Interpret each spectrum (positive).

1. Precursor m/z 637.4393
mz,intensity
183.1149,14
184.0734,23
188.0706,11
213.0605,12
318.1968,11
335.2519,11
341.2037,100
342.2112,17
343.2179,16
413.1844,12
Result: Candidate ion formulas, none certain: C33H62N2NaO8+ (score 0.12, explains 79%). It comes off at 7.5 min.

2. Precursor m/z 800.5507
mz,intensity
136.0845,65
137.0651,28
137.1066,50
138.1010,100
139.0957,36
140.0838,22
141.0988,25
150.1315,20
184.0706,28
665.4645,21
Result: Low-mass fragments fit 137.1066 C8H13N2+. It comes off at 13.0 min.

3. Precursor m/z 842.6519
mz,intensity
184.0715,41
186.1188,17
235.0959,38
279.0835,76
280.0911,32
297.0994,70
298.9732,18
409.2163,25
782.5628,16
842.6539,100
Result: No annotation. It comes off at 12.4 min.

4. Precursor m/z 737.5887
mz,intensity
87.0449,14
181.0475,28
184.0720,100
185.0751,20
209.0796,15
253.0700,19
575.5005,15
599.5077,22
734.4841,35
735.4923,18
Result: Low-mass fragments fit 87.0449 C4H7O2+. It comes off at 10.6 min.

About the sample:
Species named by the depositors: Homo sapiens
MS platform: maXis
Preparation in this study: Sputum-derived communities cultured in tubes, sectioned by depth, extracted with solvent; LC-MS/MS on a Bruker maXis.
Material: sputum culture section
Treatment: untreated
Title: 3D WinCF Tubes
